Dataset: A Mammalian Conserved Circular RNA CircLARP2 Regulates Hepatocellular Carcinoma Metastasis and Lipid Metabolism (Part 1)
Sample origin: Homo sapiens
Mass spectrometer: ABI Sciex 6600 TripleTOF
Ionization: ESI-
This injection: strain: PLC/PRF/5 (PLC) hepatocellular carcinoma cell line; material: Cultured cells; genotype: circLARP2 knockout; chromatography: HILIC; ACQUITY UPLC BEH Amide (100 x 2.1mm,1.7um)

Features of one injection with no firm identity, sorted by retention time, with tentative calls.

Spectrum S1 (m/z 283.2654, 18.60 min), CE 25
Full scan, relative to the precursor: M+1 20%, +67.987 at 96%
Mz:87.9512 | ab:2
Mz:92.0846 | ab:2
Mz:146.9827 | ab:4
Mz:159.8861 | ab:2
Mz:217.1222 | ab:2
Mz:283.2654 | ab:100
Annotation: Ion formula probably C18H35O2-.

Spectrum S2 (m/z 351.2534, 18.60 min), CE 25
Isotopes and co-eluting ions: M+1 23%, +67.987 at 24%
Mz:146.9832 | ab:9
Mz:205.1980 | ab:5
Mz:215.2337 | ab:11
Mz:221.1558 | ab:7
Mz:251.0902 | ab:4
Mz:283.2653 | ab:100 | assignment:C18H35O2- (loss of CHNaO2)
Mz:351.2532 | ab:49 | assignment:precursor
Annotation: Ion formula probably C19H36NaO4-. This ion alone may not settle the call.

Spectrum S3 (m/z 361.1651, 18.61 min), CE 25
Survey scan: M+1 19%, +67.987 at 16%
Mz:89.0236 | ab:24
Mz:112.9853 | ab:20 | assignment:C2H2NaO4-
Mz:157.0117 | ab:76 | assignment:C4H6NaO5-
Mz:166.9242 | ab:13
Mz:221.1548 | ab:53 | assignment:C14H21O2-
Mz:223.1305 | ab:12
Mz:236.1067 | ab:100 | assignment:C13H16O4-•
Mz:293.1765 | ab:73 | assignment:C17H25O4- (loss of CHNaO2)
Mz:361.1681 | ab:19 | assignment:precursor
Annotation: Likely formula C17H26O4 ([M-H+HCOONa]-, ion C18H26NaO6-). This ion alone may not settle the call.

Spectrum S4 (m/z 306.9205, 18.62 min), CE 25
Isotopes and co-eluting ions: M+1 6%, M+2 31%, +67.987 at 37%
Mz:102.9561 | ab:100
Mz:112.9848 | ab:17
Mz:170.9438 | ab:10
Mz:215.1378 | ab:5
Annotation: Reads as inorganic or metal-containing ion.

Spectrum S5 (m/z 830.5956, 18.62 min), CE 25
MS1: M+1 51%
Mz:205.8116 | ab:8
Mz:209.2228 | ab:10
Mz:281.2493 | ab:100 | assignment:C18H33O2-
Mz:711.1226 | ab:9
Mz:770.5811 | ab:23
Annotation: Likely the lipid PC 36:2 (C44H84NO8P, [M+HCOO]-).

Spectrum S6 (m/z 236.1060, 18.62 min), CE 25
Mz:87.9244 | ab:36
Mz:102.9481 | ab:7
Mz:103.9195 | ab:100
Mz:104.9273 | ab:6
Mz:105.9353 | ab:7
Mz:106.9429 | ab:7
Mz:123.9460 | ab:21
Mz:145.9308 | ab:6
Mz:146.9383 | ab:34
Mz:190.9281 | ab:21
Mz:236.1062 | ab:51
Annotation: Reads as inorganic or metal-containing ion. The spectrum may be mixed.

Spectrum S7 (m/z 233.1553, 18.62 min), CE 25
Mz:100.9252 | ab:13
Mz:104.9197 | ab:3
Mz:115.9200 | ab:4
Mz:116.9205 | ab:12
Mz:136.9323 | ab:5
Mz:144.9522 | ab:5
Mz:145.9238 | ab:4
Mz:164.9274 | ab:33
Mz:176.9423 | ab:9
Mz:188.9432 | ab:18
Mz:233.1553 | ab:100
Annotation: Reads as inorganic or metal-containing ion. The spectrum may be mixed.

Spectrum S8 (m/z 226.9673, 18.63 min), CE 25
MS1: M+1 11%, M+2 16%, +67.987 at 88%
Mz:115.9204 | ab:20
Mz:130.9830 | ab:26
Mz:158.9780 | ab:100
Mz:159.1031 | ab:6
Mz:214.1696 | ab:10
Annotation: Reads as inorganic or metal-containing ion.

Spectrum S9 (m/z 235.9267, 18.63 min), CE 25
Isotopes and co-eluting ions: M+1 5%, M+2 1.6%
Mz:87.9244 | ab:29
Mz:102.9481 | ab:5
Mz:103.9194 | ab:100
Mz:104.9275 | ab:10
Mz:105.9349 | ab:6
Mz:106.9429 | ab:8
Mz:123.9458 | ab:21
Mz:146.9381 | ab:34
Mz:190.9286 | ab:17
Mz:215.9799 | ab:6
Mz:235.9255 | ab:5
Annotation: Reads as inorganic or metal-containing ion.

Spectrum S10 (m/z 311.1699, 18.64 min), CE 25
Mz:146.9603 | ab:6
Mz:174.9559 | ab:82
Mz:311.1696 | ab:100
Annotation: Ion formula probably C17H27O3S-. This spectrum alone may not be enough to confirm it. The spectrum may be mixed.

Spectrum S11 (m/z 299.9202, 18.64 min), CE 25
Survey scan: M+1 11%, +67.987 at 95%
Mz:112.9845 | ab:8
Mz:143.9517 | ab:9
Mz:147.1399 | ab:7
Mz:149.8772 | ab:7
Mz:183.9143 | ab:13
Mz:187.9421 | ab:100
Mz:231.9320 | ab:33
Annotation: Reads as inorganic or metal-containing ion.

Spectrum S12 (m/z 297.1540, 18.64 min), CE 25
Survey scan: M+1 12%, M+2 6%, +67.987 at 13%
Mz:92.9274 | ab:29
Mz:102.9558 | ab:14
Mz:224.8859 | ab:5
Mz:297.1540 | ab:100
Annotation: Reads as inorganic or metal-containing ion. This scan alone may not settle the call.

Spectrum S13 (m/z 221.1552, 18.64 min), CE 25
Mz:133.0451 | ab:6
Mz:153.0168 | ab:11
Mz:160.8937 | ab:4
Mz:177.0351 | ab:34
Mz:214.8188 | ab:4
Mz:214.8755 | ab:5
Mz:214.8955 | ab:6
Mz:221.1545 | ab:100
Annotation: Ion formula C14H21O2-; adduct and structure open. Possibly formed in the source. The spectrum may be mixed.

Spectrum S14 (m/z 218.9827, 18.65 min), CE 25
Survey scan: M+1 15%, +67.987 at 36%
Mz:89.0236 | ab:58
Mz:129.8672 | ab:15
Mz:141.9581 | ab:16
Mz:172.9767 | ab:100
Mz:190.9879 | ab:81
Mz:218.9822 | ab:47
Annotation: Reads as inorganic or metal-containing ion.

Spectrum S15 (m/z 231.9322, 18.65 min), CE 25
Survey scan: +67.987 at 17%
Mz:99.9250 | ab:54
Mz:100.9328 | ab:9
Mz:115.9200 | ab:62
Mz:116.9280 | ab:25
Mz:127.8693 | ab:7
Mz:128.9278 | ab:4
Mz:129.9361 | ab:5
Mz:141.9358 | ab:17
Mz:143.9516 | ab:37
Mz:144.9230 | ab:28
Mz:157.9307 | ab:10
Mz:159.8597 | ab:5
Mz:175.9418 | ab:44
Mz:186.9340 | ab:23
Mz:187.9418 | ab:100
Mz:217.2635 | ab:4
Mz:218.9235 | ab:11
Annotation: Reads as inorganic or metal-containing ion.

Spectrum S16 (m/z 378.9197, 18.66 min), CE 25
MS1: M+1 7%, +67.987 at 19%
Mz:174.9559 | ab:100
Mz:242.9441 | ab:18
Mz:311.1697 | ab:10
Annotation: Reads as inorganic or metal-containing ion.

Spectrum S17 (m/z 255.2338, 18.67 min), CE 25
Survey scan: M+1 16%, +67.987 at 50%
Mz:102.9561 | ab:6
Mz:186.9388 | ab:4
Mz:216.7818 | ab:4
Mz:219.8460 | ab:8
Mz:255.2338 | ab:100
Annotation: Ion formula probably C16H31O2-. This scan alone may not settle the call.

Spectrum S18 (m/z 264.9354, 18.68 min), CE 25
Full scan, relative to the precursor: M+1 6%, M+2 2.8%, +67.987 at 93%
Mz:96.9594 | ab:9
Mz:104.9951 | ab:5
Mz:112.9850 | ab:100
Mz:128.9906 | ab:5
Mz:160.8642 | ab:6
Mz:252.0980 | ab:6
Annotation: Reads as inorganic or metal-containing ion.

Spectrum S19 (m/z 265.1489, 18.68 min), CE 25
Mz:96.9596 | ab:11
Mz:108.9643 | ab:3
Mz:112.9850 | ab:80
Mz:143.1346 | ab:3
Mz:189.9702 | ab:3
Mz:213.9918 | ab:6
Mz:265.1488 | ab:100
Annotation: Reads as inorganic or metal-containing ion. This scan alone may not settle the call. The spectrum may be mixed.

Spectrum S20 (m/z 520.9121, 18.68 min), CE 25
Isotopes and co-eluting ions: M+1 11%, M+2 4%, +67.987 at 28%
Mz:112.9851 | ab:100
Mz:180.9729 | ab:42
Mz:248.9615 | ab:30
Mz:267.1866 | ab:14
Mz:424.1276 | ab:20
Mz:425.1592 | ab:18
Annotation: Reads as inorganic or metal-containing ion.

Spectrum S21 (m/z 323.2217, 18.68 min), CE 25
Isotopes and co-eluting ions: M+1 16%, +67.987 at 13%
Mz:102.9565 | ab:25
Mz:231.9881 | ab:10
Mz:255.2334 | ab:100 | assignment:C16H31O2- (loss of CHNaO2)
Mz:301.9476 | ab:17
Mz:323.2205 | ab:42 | assignment:precursor
Annotation: Ion formula probably C17H32NaO4-. This ion alone may not settle the call.

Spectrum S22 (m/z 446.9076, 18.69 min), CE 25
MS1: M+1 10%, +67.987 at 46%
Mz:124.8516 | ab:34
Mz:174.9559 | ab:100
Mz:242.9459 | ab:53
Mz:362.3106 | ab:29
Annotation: Reads as inorganic or metal-containing ion.

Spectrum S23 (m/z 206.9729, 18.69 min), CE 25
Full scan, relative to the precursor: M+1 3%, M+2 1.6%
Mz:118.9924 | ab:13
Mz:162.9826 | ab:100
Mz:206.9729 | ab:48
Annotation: Reads as inorganic or metal-containing ion.

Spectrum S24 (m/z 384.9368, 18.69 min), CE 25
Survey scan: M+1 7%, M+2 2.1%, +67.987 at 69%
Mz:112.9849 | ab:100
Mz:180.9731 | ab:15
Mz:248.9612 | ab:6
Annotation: Reads as salt cluster ion (C6O6F9Na2-).

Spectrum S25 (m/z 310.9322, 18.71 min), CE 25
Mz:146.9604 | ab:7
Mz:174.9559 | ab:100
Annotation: Reads as inorganic or metal-containing ion. The spectrum may be mixed.
